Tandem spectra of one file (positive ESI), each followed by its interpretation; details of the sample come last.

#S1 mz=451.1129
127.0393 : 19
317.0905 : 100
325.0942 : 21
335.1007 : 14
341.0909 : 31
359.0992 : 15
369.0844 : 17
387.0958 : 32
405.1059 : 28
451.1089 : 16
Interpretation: Small ions: 127.0393 C6H7O3+. Candidate ion formulas, none certain: C16H24N2O11P+ (score 0.19, explains 100%). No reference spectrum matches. It comes off at 292 s.

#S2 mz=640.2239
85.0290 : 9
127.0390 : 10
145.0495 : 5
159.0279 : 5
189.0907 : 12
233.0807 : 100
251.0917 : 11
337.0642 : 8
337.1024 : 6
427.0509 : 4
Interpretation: Ion C29H38NO15+, likely [M+NH4]+ of C29H34O15; structure open. Confidence 0.88. It comes off at 292 s.
Peak formulas, by exact mass: 427.0509 = C17H15O13+; 251.0917 = C13H15O5+; 233.0807 = C13H13O4+; 189.0907 = C12H13O2+; 145.0495 = C6H9O4+; 127.0390 = C6H7O3+; 85.0290 = C4H5O2+

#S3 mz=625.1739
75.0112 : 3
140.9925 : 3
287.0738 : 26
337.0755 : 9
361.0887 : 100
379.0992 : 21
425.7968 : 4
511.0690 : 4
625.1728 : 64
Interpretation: Ion C26H34NaO16+, likely [M+Na]+ of C26H34O16; structure open. Likely class: Cinnamic acids and derivatives. Confidence 0.83. It comes off at 294 s.
Peak formulas, by exact mass: 625.1728 = precursor; 379.0992 = C16H20NaO9+; 361.0887 = C16H18NaO8+; 287.0738 = C10H16NaO8+

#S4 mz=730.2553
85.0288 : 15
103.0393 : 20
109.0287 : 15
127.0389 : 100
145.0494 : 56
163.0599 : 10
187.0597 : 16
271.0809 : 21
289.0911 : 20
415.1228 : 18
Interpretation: Ion C32H44NO18+, likely [M+NH4]+ of C32H40O18; structure open. Confidence 0.83. It comes off at 298 s.
Peak formulas, by exact mass: 415.1228 = C18H23O11+; 289.0911 = C12H17O8+; 271.0809 = C12H15O7+; 187.0597 = C8H11O5+; 163.0599 = C6H11O5+; 145.0494 = C6H9O4+; 127.0389 = C6H7O3+; 109.0287 = C6H5O2+; 103.0393 = C4H7O3+; 85.0288 = C4H5O2+

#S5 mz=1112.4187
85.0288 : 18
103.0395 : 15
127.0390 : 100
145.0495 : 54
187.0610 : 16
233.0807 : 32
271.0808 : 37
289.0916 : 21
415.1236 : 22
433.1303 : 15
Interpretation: Small ions: 103.0395 C4H7O3+, 85.0288 C4H5O2+. No formula scored well. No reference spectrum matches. It comes off at 318 s.

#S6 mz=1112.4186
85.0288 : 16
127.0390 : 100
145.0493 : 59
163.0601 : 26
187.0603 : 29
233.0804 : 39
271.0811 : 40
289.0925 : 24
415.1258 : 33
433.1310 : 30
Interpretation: Small ions: 85.0288 C4H5O2+. No formula scored well. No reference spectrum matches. It comes off at 320 s.

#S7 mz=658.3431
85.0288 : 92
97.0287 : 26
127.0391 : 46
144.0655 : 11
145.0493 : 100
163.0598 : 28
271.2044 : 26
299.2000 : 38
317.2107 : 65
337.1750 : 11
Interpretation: Ion C32H52NO13+, likely [M+NH4]+ of C32H48O13; structure open. Confidence 0.78. It comes off at 340 s.
Peak formulas, by exact mass: 317.2107 = C20H29O3+; 299.2000 = C20H27O2+; 163.0598 = C6H11O5+; 145.0493 = C6H9O4+; 127.0391 = C6H7O3+; 97.0287 = C5H5O2+; 85.0288 = C4H5O2+

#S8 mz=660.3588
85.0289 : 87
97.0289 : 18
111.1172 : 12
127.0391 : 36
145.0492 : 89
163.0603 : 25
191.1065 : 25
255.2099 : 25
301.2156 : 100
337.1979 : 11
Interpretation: Likely Steviolbioside, C=C1CC23CCC4C(C)(C(=O)O)CCCC4(C)C2CCC1(OC1OC(CO)C(O)C(O)C1OC1OC(CO)C(O)C(O)C1O)C3 or a close isomer (C32H50O13, [M+NH4]+). Likely class: Prenol lipids. Confidence 0.76. It comes off at 343 s.
Ranked candidates for C32H50O13 [M+NH4]+: Steviolbioside, C=C1CC23CCC4C(C)(C(=O)O)CCCC4(C)C2CCC1(OC1OC(CO)C(O)C(O)C1OC1OC(CO)C(O)C(O)C1O)C3 0.41; C=C1CC2C3CC4C(CCCC4(C)C(=O)O)C2C(C)CC1(OC1OC(CO)C(O)C(O)C1OC1OC(CO)C(O)C(O)C1O)C3 0.05; something else 0.54
Peak formulas, by exact mass: 301.2156 = C20H29O2+; 255.2099 = C19H27+; 191.1065 = C12H15O2+; 163.0603 = C6H11O5+; 145.0492 = C6H9O4+; 127.0391 = C6H7O3+; 111.1172 = C8H15+; 97.0289 = C5H5O2+; 85.0289 = C4H5O2+

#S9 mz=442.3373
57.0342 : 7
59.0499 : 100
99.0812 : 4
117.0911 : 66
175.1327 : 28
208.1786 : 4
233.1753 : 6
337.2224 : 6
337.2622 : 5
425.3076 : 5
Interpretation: [M+NH4]+ of C21H44O8, probably PPG (7), CC(O)COC(C)COC(C)COC(C)COC(C)COC(C)COC(C)CO. Likely class: Organooxygen compounds. Confidence 0.85. It comes off at 370 s.
Ranked candidates for C21H44O8 [M+NH4]+: PPG (7), CC(O)COC(C)COC(C)COC(C)COC(C)COC(C)COC(C)CO 0.85; CC(O)COCC(C)OCC(C)OCC(C)OCC(C)OCC(C)OCC(C)O 0.03; something else 0.12
Peak formulas, by exact mass: 233.1753 = C12H25O4+; 175.1327 = C9H19O3+; 117.0911 = C6H13O2+; 99.0812 = C6H11O+; 59.0499 = C3H7O+; 57.0342 = C3H5O+

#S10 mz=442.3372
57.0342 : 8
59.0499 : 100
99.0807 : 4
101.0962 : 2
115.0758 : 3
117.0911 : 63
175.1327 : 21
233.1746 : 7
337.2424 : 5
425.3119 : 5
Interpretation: [M+NH4]+ of C21H44O8, probably PPG (7), CC(O)COC(C)COC(C)COC(C)COC(C)COC(C)COC(C)CO. Likely class: Organooxygen compounds. Confidence 0.86. It comes off at 371 s.
Ranked candidates for C21H44O8 [M+NH4]+: PPG (7), CC(O)COC(C)COC(C)COC(C)COC(C)COC(C)COC(C)CO 0.86; CC(O)COCC(C)OCC(C)OCC(C)OCC(C)OCC(C)OCC(C)O 0.03; something else 0.11
Peak formulas, by exact mass: 425.3119 = C21H45O8+ (loss of NH3); 233.1746 = C12H25O4+; 175.1327 = C9H19O3+; 117.0911 = C6H13O2+; 99.0807 = C6H11O+; 59.0499 = C3H7O+; 57.0342 = C3H5O+

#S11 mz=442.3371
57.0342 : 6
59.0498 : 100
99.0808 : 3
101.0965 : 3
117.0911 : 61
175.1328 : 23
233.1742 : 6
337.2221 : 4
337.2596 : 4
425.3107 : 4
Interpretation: [M+NH4]+ of C21H44O8, probably PPG (7), CC(O)COC(C)COC(C)COC(C)COC(C)COC(C)COC(C)CO. Likely class: Organooxygen compounds. Confidence 0.86. It comes off at 372 s.
Ranked candidates for C21H44O8 [M+NH4]+: PPG (7), CC(O)COC(C)COC(C)COC(C)COC(C)COC(C)COC(C)CO 0.86; CC(O)COCC(C)OCC(C)OCC(C)OCC(C)OCC(C)OCC(C)O 0.03; something else 0.11
Peak formulas, by exact mass: 425.3107 = C21H45O8+ (loss of NH3); 337.2596 = C17H37O6+; 233.1742 = C12H25O4+; 175.1328 = C9H19O3+; 117.0911 = C6H13O2+; 59.0498 = C3H7O+; 57.0342 = C3H5O+

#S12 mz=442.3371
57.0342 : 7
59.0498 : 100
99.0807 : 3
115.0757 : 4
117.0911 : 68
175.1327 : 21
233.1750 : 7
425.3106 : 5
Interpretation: [M+NH4]+ of C21H44O8, probably PPG (7), CC(O)COC(C)COC(C)COC(C)COC(C)COC(C)COC(C)CO. Likely class: Organooxygen compounds. Confidence 0.86. It comes off at 373 s.
Ranked candidates for C21H44O8 [M+NH4]+: PPG (7), CC(O)COC(C)COC(C)COC(C)COC(C)COC(C)COC(C)CO 0.86; CC(O)COCC(C)OCC(C)OCC(C)OCC(C)OCC(C)OCC(C)O 0.03; something else 0.11
Peak formulas, by exact mass: 425.3106 = C21H45O8+ (loss of NH3); 233.1750 = C12H25O4+; 175.1327 = C9H19O3+; 117.0911 = C6H13O2+; 59.0498 = C3H7O+; 57.0342 = C3H5O+

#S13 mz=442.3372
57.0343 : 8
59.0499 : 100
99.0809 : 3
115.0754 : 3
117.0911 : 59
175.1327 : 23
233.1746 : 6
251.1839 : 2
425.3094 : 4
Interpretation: [M+NH4]+ of C21H44O8, probably PPG (7), CC(O)COC(C)COC(C)COC(C)COC(C)COC(C)COC(C)CO. Likely class: Organooxygen compounds. Confidence 0.86. It comes off at 374 s.
Ranked candidates for C21H44O8 [M+NH4]+: PPG (7), CC(O)COC(C)COC(C)COC(C)COC(C)COC(C)COC(C)CO 0.86; CC(O)COCC(C)OCC(C)OCC(C)OCC(C)OCC(C)OCC(C)O 0.03; something else 0.11
Peak formulas, by exact mass: 425.3094 = C21H45O8+ (loss of NH3); 233.1746 = C12H25O4+; 175.1327 = C9H19O3+; 117.0911 = C6H13O2+; 59.0499 = C3H7O+; 57.0343 = C3H5O+

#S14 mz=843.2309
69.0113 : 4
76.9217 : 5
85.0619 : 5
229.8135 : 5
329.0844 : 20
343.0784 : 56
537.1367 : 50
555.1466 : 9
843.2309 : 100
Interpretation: Ion C38H44NaO20+, likely [M+Na]+ of C38H44O20; structure open. Likely class: Carboxylic acids and derivatives. Confidence 0.86. It comes off at 374 s.
Ranked candidates for C38H44O20 [M+Na]+: Smiglaside C (Not validated), COc1cc(C=CC(=O)OCC2OC(CO)(OC3OC(COC(C)=O)C(OC(C)=O)C(O)C3OC(C)=O)C(OC(=O)C=Cc3ccc(O)c(OC)c3)C2O)ccc1O 0.23; COc1cc(C=CC(=O)OCC2OC(CO)(OC3OC(COC(C)=O)C(O)C(OC(C)=O)C3OC(C)=O)C(OC(=O)C=Cc3ccc(O)c(OC)c3)C2O)ccc1O (in silico) 0.03; something else 0.74
Peak formulas, by exact mass: 843.2309 = precursor; 555.1466 = C26H28NaO12+; 537.1367 = C26H26NaO11+; 343.0784 = C16H16NaO7+; 329.0844 = C12H18NaO9+

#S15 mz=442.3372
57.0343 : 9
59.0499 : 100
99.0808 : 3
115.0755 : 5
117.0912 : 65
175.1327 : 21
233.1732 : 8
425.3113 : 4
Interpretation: [M+NH4]+ of C21H44O8, probably PPG (7), CC(O)COC(C)COC(C)COC(C)COC(C)COC(C)COC(C)CO. Likely class: Organooxygen compounds. Confidence 0.86. It comes off at 374 s.
Ranked candidates for C21H44O8 [M+NH4]+: PPG (7), CC(O)COC(C)COC(C)COC(C)COC(C)COC(C)COC(C)CO 0.86; CC(O)COCC(C)OCC(C)OCC(C)OCC(C)OCC(C)OCC(C)O 0.03; something else 0.11
Peak formulas, by exact mass: 425.3113 = C21H45O8+ (loss of NH3); 175.1327 = C9H19O3+; 117.0912 = C6H13O2+; 115.0755 = C6H11O2+; 59.0499 = C3H7O+; 57.0343 = C3H5O+

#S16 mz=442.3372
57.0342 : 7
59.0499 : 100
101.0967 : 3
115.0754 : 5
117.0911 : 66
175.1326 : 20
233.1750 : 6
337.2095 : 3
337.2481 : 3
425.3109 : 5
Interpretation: [M+NH4]+ of C21H44O8, probably PPG (7), CC(O)COC(C)COC(C)COC(C)COC(C)COC(C)COC(C)CO. Likely class: Organooxygen compounds. Confidence 0.86. It comes off at 375 s.
Ranked candidates for C21H44O8 [M+NH4]+: PPG (7), CC(O)COC(C)COC(C)COC(C)COC(C)COC(C)COC(C)CO 0.86; CC(O)COCC(C)OCC(C)OCC(C)OCC(C)OCC(C)OCC(C)O 0.03; something else 0.11
Peak formulas, by exact mass: 425.3109 = C21H45O8+ (loss of NH3); 233.1750 = C12H25O4+; 175.1326 = C9H19O3+; 117.0911 = C6H13O2+; 115.0754 = C6H11O2+; 59.0499 = C3H7O+; 57.0342 = C3H5O+

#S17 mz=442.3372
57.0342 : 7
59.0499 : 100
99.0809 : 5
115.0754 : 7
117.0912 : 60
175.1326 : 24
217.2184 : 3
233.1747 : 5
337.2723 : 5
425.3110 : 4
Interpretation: [M+NH4]+ of C21H44O8, probably PPG (7), CC(O)COC(C)COC(C)COC(C)COC(C)COC(C)COC(C)CO. Likely class: Organooxygen compounds. Confidence 0.86. It comes off at 376 s.
Ranked candidates for C21H44O8 [M+NH4]+: PPG (7), CC(O)COC(C)COC(C)COC(C)COC(C)COC(C)COC(C)CO 0.86; CC(O)COCC(C)OCC(C)OCC(C)OCC(C)OCC(C)OCC(C)O 0.03; something else 0.11
Peak formulas, by exact mass: 425.3110 = C21H45O8+ (loss of NH3); 233.1747 = C12H25O4+; 175.1326 = C9H19O3+; 117.0912 = C6H13O2+; 115.0754 = C6H11O2+; 99.0809 = C6H11O+; 59.0499 = C3H7O+; 57.0342 = C3H5O+

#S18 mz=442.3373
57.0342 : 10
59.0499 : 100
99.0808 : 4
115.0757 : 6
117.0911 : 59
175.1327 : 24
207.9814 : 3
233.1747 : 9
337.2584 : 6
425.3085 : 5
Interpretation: [M+NH4]+ of C21H44O8, probably PPG (7), CC(O)COC(C)COC(C)COC(C)COC(C)COC(C)COC(C)CO. Likely class: Organooxygen compounds. Confidence 0.86. It comes off at 377 s.
Ranked candidates for C21H44O8 [M+NH4]+: PPG (7), CC(O)COC(C)COC(C)COC(C)COC(C)COC(C)COC(C)CO 0.86; CC(O)COCC(C)OCC(C)OCC(C)OCC(C)OCC(C)OCC(C)O 0.03; something else 0.11
Peak formulas, by exact mass: 337.2584 = C17H37O6+; 233.1747 = C12H25O4+; 175.1327 = C9H19O3+; 117.0911 = C6H13O2+; 115.0757 = C6H11O2+; 59.0499 = C3H7O+; 57.0342 = C3H5O+

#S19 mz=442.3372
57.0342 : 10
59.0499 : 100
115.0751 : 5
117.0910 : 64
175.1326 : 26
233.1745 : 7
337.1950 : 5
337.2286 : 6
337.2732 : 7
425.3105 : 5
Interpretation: [M+NH4]+ of C21H44O8, probably PPG (7), CC(O)COC(C)COC(C)COC(C)COC(C)COC(C)COC(C)CO. Likely class: Organooxygen compounds. Confidence 0.85. It comes off at 377 s.
Ranked candidates for C21H44O8 [M+NH4]+: PPG (7), CC(O)COC(C)COC(C)COC(C)COC(C)COC(C)COC(C)CO 0.85; CC(O)COCC(C)OCC(C)OCC(C)OCC(C)OCC(C)OCC(C)O 0.03; something else 0.12
Peak formulas, by exact mass: 425.3105 = C21H45O8+ (loss of NH3); 233.1745 = C12H25O4+; 175.1326 = C9H19O3+; 117.0910 = C6H13O2+; 115.0751 = C6H11O2+; 59.0499 = C3H7O+; 57.0342 = C3H5O+

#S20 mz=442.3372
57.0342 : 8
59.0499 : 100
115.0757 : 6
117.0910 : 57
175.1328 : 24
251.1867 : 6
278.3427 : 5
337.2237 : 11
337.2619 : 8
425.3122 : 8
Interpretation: [M+NH4]+ of C21H44O8, probably PPG (7), CC(O)COC(C)COC(C)COC(C)COC(C)COC(C)COC(C)CO. Likely class: Organooxygen compounds. Confidence 0.85. It comes off at 378 s.
Ranked candidates for C21H44O8 [M+NH4]+: PPG (7), CC(O)COC(C)COC(C)COC(C)COC(C)COC(C)COC(C)CO 0.85; CC(O)COCC(C)OCC(C)OCC(C)OCC(C)OCC(C)OCC(C)O 0.03; something else 0.12
Peak formulas, by exact mass: 425.3122 = C21H45O8+ (loss of NH3); 251.1867 = C12H27O5+; 175.1328 = C9H19O3+; 117.0910 = C6H13O2+; 115.0757 = C6H11O2+; 59.0499 = C3H7O+; 57.0342 = C3H5O+

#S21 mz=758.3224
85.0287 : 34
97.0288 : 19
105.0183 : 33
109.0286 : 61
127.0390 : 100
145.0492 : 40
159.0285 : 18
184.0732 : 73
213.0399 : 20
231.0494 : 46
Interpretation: Small ions: 109.0286 C6H5O2+, 105.0183 C3H5O4+, 97.0288 C5H5O2+, 85.0287 C4H5O2+. No formula scored well. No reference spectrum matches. It comes off at 403 s.

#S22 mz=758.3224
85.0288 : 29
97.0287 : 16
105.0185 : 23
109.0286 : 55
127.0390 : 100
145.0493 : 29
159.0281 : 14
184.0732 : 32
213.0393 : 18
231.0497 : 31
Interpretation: Candidate ion formulas, none certain: C35H52NO17+ (score 0.62, explains 93%). The first would be C35H48O17 as [M+NH4]+. Assuming C35H52NO17+: peaks explained: 231.0497 C9H11O7+, 213.0393 C9H9O6+, 159.0281 C6H7O5+, 145.0493 C6H9O4+, 127.0390 C6H7O3+, 109.0286 C6H5O2+, 105.0185 C3H5O4+, 97.0287 C5H5O2+, 85.0288 C4H5O2+. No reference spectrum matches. It comes off at 403 s.

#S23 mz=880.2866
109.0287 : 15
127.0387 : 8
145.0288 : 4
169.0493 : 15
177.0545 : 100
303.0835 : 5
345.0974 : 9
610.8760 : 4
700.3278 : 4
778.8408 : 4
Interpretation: Tentatively COc1cc(C=CC(=O)OCC2OC(COC(C)=O)(OC3OC(COC(C)=O)C(O)C(OC(C)=O)C3OC(C)=O)C(OC(=O)C=Cc3ccc(O)c(OC)c3)C2O)ccc1O or a related isomer (C40H46O21, [M+NH4]+). Likely class: Carboxylic acids and derivatives. Confidence 0.53. It comes off at 411 s.
Ranked candidates for C40H46O21 [M+NH4]+: COc1cc(C=CC(=O)OCC2OC(COC(C)=O)(OC3OC(COC(C)=O)C(OC(C)=O)C(O)C3OC(C)=O)C(OC(=O)C=Cc3ccc(O)c(OC)c3)C2O)ccc1O 0.30; COc1cc(C=CC(=O)OCC2OC(COC(C)=O)(OC3OC(COC(C)=O)C(O)C(OC(C)=O)C3OC(C)=O)C(OC(=O)C=Cc3ccc(O)c(OC)c3)C2O)ccc1O 0.19; COc1cc(C=CC(=O)OCC2OC(COC(C)=O)(OC3OC(COC(C)=O)C(OC(C)=O)C(OC(C)=O)C3O)C(OC(=O)C=Cc3ccc(O)c(OC)c3)C2O)ccc1O 0.09; something else 0.42
Peak formulas, by exact mass: 345.0974 = C18H17O7+; 177.0545 = C10H9O3+; 169.0493 = C8H9O4+; 145.0288 = C9H5O2+; 127.0387 = C6H7O3+; 109.0287 = C6H5O2+

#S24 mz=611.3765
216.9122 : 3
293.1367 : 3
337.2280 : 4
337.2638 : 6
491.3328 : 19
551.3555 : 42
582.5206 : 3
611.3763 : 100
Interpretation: Ion C31H56NaO10+, likely [M+Na]+ of C31H56O10; structure open. This ion alone may not settle the call. Confidence 0.82. It comes off at 435 s.
Peak formulas, by exact mass: 611.3763 = precursor; 551.3555 = C29H52NaO8+ (loss of C2H4O2); 491.3328 = C27H48NaO6+; 293.1367 = C14H22NaO5+

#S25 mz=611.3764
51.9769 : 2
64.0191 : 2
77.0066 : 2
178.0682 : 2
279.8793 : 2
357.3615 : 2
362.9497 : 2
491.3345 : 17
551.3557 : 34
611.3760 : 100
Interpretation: Ion C31H56NaO10+, likely [M+Na]+ of C31H56O10; structure open. This ion alone may not settle the call. Confidence 0.82. It comes off at 436 s.
Peak formulas, by exact mass: 611.3760 = precursor; 551.3557 = C29H52NaO8+ (loss of C2H4O2); 491.3345 = C27H48NaO6+

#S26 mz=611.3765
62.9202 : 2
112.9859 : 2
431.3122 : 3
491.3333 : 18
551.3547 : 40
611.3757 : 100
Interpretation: Ion formula probably C31H56NaO10+. Confidence 0.68. It comes off at 437 s.
Peak formulas, by exact mass: 611.3757 = precursor; 551.3547 = C29H52NaO8+ (loss of C2H4O2); 491.3333 = C27H48NaO6+; 431.3122 = C25H44NaO4+

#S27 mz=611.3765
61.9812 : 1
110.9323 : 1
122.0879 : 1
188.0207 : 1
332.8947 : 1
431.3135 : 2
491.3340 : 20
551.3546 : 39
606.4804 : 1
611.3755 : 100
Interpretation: Ion formula probably C31H56NaO10+. Confidence 0.68. It comes off at 437 s.
Peak formulas, by exact mass: 611.3755 = precursor; 551.3546 = C29H52NaO8+ (loss of C2H4O2); 491.3340 = C27H48NaO6+; 431.3135 = C25H44NaO4+

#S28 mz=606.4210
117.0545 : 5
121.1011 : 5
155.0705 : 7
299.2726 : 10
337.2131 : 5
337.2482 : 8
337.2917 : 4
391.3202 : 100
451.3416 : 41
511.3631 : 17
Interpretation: Ion C31H60NO10+, likely [M+NH4]+ of C31H56O10; structure open. Some main peaks are unassigned, so the spectrum may be mixed. It comes off at 438 s.

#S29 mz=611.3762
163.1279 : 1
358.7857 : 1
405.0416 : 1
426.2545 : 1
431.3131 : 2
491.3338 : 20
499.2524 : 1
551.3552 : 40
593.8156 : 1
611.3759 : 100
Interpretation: Ion formula probably C31H56NaO10+. Confidence 0.68. It comes off at 438 s.
Peak formulas, by exact mass: 611.3759 = precursor; 551.3552 = C29H52NaO8+ (loss of C2H4O2); 491.3338 = C27H48NaO6+; 431.3131 = C25H44NaO4+

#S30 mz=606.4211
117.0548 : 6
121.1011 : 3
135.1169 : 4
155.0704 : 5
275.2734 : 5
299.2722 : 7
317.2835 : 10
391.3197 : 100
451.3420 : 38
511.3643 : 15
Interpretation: Ion C31H60NO10+, likely [M+NH4]+ of C31H56O10; structure open. Some main peaks are unassigned, so the spectrum may be mixed. It comes off at 439 s.

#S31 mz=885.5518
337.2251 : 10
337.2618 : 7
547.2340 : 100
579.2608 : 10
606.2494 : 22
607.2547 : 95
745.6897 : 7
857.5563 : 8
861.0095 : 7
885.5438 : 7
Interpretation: Tentatively Pheophytin-b, C=Cc1c(C)c2cc3nc(c4c5[nH]c(cc6nc(cc1[nH]2)C(C=O)=C6CC)c(C)c5C(=O)C4C(=O)OC)C(CCC(=O)OCC=C(C)CCCC(C)CCCC(C)CCCC(C)C)C3C or a related isomer (C55H72N4O6, [M+H]+). Likely class: Tetrapyrroles and derivatives. Confidence 0.64. It comes off at 439 s.
Ranked candidates for C55H72N4O6 [M+H]+: Pheophytin-b, C=Cc1c(C)c2cc3nc(c4c5[nH]c(cc6nc(cc1[nH]2)C(C=O)=C6CC)c(C)c5C(=O)C4C(=O)OC)C(CCC(=O)OCC=C(C)CCCC(C)CCCC(C)CCCC(C)C)C3C 0.64; something else 0.36
Peak formulas, by exact mass: 885.5438 = precursor; 857.5563 = C54H73N4O5+ (loss of CO); 607.2547 = C35H35N4O6+; 606.2494 = C35H34N4O6+•; 579.2608 = C34H35N4O5+; 547.2340 = C33H31N4O4+; 337.2251 = C17H29N4O3+

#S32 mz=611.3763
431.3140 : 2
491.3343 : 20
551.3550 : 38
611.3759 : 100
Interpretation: Ion formula probably C31H56NaO10+. Confidence 0.68. It comes off at 440 s.
Peak formulas, by exact mass: 611.3759 = precursor; 551.3550 = C29H52NaO8+ (loss of C2H4O2); 491.3343 = C27H48NaO6+; 431.3140 = C25H44NaO4+

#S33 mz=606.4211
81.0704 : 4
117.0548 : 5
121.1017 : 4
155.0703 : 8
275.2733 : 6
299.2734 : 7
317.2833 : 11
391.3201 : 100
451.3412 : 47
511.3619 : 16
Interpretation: Ion C31H60NO10+, likely [M+NH4]+ of C31H56O10; structure open. Some main peaks are unassigned, so the spectrum may be mixed. It comes off at 440 s.

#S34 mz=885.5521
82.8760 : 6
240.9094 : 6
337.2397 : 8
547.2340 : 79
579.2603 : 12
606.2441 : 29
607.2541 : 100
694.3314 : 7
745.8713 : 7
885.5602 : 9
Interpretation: Tentatively Pheophytin-b, C=Cc1c(C)c2cc3nc(c4c5[nH]c(cc6nc(cc1[nH]2)C(C=O)=C6CC)c(C)c5C(=O)C4C(=O)OC)C(CCC(=O)OCC=C(C)CCCC(C)CCCC(C)CCCC(C)C)C3C or a related isomer (C55H72N4O6, [M+H]+). Likely class: Tetrapyrroles and derivatives. Confidence 0.64. It comes off at 441 s.
Ranked candidates for C55H72N4O6 [M+H]+: Pheophytin-b, C=Cc1c(C)c2cc3nc(c4c5[nH]c(cc6nc(cc1[nH]2)C(C=O)=C6CC)c(C)c5C(=O)C4C(=O)OC)C(CCC(=O)OCC=C(C)CCCC(C)CCCC(C)CCCC(C)C)C3C 0.64; something else 0.36
Peak formulas, by exact mass: 885.5602 = precursor; 607.2541 = C35H35N4O6+; 579.2603 = C34H35N4O5+; 547.2340 = C33H31N4O4+

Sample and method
Organism or sample type: Canistrum seidelianum
Acquired on: Orbitrap Fusion
Material: flower
Setting: botanical garden, adult live plants
Data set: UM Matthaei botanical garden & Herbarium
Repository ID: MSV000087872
